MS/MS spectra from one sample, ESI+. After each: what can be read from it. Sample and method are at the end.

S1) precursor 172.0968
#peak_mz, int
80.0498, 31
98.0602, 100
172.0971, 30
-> Ion C8H14NO3+, likely [M+H]+ of C8H13NO3; structure open. (p = 0.78). Eluted at 1.0 min.
Fragment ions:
  80.0498: C5H6N+ (loss of C3H8O3)
  98.0602: C5H8NO+ (loss of C3H6O2)
  172.0971: precursor

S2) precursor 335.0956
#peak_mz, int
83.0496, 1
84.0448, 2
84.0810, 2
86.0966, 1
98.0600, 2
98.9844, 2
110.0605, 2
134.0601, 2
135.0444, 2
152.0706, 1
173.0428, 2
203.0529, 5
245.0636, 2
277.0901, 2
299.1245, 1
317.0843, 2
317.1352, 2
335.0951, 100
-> Mass differences fit H2O to 317.0843, C5H8O4 to 203.0529, C6H10O5 to 173.0428. By mass alone: 152.0706 C8H10NO2+, 110.0605 C6H8NO+, 98.0600 C5H8NO+, 86.0966 C5H12N+, 84.0810 C5H10N+, 84.0448 C4H6NO+, 83.0496 C5H7O+. No formula scored well. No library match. Eluted at 0.8 min.

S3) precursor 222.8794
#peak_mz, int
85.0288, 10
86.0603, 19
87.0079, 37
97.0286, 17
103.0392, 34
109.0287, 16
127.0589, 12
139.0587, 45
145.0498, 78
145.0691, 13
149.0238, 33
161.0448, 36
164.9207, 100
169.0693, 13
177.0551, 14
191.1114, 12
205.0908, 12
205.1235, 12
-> No formula scored well. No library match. Eluted at 0.8 min.

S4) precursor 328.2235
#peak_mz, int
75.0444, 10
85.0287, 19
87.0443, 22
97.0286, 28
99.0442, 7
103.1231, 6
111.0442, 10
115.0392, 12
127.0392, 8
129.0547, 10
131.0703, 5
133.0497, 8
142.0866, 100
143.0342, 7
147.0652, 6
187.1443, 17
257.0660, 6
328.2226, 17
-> Ion C16H30N3O4+, likely [M+H]+ of C16H29N3O4; structure open. (p = 0.72). Eluted at 1.1 min.
Fragment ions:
  75.0444: C3H7O2+
  85.0287: C4H5O2+
  87.0443: C4H7O2+
  97.0286: C5H5O2+
  99.0442: C5H7O2+
  103.1231: C5H15N2+
  111.0442: C6H7O2+
  115.0392: C5H7O3+
  127.0392: C6H7O3+
  129.0547: C6H9O3+
  131.0703: C6H11O3+
  133.0497: C5H9O4+
  142.0866: C7H12NO2+
  143.0342: C6H7O4+
  147.0652: C6H11O4+
  187.1443: C9H19N2O2+
  328.2226: precursor

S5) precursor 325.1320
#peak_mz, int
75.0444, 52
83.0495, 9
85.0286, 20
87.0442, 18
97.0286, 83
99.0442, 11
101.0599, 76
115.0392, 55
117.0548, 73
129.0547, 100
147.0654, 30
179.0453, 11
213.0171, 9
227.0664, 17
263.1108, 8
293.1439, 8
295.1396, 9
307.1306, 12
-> By mass alone: 147.0654 C6H11O4+, 129.0547 C6H9O3+, 117.0548 C5H9O3+, 115.0392 C5H7O3+, 101.0599 C5H9O2+, 99.0442 C5H7O2+, 97.0286 C5H5O2+, 87.0442 C4H7O2+, 85.0286 C4H5O2+, 83.0495 C5H7O+, 75.0444 C3H7O2+. Ranked ion formulas (unconfirmed): C13H25O7S+, score 0.25; C15H22N2O4P+, score 0.14. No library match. Eluted at 1.1 min.

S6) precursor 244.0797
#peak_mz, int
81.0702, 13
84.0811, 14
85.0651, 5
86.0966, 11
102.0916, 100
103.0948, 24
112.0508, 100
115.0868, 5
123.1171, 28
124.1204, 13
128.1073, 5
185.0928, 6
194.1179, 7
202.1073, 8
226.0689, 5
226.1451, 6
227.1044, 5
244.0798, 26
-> The ion is C8H15NNaO6+. This scan alone may not settle the call. Eluted at 0.8 min.

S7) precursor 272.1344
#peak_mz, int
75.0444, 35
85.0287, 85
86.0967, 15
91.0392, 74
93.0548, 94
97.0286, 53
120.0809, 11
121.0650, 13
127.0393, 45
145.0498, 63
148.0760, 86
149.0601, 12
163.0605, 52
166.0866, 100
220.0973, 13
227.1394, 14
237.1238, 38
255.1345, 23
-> Tentative composition C9H22NO8+. (p = 0.66). Eluted at 0.8 min.
Chance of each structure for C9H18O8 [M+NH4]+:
  OCC(O)COC1OC(CO)C(O)C(O)C1O 0.46
  2-(alpha-galactosyl)glycerol, OCC(CO)OC1OC(CO)C(O)C(O)C1O 0.05
  something else 0.49
Fragment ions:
  75.0444: C3H7O2+
  85.0287: C4H5O2+
  91.0392: C3H7O3+
  93.0548: C3H9O3+
  97.0286: C5H5O2+
  121.0650: C8H9O+
  127.0393: C6H7O3+
  145.0498: C6H9O4+
  163.0605: C6H11O5+

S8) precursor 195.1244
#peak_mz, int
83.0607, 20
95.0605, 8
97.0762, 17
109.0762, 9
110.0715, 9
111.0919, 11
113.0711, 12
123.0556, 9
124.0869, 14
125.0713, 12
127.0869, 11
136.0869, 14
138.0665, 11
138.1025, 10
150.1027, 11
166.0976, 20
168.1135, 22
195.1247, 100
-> Tentative composition C9H15N4O+. The call may need more than this one scan. (p = 0.78). Eluted at 0.5 min.
Fragment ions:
  83.0607: C4H7N2+
  95.0605: C5H7N2+
  97.0762: C5H9N2+ (loss of C4H6N2O)
  109.0762: C6H9N2+ (loss of C3H6N2O)
  110.0715: C5H8N3+ (loss of C4H7NO)
  111.0919: C6H11N2+ (loss of C3H4N2O)
  113.0711: C5H9N2O+ (loss of C4H6N2)
  123.0556: C6H7N2O+ (loss of C3H8N2)
  124.0869: C6H10N3+ (loss of C3H5NO)
  125.0713: C6H9N2O+ (loss of C3H6N2)
  127.0869: C6H11N2O+ (loss of C3H4N2)
  136.0869: C7H10N3+ (loss of C2H5NO)
  138.0665: C6H8N3O+ (loss of C3H7N)
  138.1025: C7H12N3+ (loss of C2H3NO)
  150.1027: C8H12N3+ (loss of CH3NO)
  166.0976: C8H12N3O+ (loss of CH3N)
  168.1135: C8H14N3O+ (loss of HCN)
  195.1247: precursor

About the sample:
Mass spectrometer: Q Exactive
Study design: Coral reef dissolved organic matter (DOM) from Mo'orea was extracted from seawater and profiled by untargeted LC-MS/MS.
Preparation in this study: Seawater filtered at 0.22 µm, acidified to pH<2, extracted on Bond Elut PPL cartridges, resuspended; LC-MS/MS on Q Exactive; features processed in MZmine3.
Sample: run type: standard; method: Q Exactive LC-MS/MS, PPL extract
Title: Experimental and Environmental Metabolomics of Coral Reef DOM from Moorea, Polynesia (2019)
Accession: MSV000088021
